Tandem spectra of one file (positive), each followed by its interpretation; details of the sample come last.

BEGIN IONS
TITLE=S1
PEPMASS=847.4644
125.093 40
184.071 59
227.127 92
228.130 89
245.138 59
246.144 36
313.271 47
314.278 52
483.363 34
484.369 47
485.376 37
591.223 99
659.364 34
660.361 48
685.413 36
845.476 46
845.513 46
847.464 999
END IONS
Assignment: Precursor loses C6H10O5 to 685.413. Eluted at 6.3 min.

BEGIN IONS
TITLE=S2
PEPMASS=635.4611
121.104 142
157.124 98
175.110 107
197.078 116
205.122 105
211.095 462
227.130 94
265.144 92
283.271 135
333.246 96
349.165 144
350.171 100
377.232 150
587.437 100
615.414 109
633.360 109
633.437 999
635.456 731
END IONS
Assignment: No confident match or formula. Eluted at 8.5 min.

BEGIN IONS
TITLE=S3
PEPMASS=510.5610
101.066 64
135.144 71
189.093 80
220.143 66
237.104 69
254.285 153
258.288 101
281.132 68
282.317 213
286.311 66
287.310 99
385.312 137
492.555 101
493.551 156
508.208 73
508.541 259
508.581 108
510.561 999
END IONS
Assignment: Best ion formula, uncertain: C34H72NO+. Eluted at 9.4 min.

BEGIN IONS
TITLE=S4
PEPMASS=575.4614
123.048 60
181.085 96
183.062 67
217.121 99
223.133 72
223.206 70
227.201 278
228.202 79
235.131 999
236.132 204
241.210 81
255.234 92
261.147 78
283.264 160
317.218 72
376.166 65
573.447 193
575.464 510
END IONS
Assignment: Formula candidates: C31H63N2O7+ 0.09. Eluted at 9.6 min.

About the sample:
Organism: Homo sapiens
Acquired on: maXis
This injection: method: reverse phase C18, ESI positive, maXis Impact HD; side: Left; material: face skin swab; extract: methanol 100%; time: lab visit; treatment: immunosuppressant therapy after organ transplant; clinical group: transplant recipients, chronic illness
Project: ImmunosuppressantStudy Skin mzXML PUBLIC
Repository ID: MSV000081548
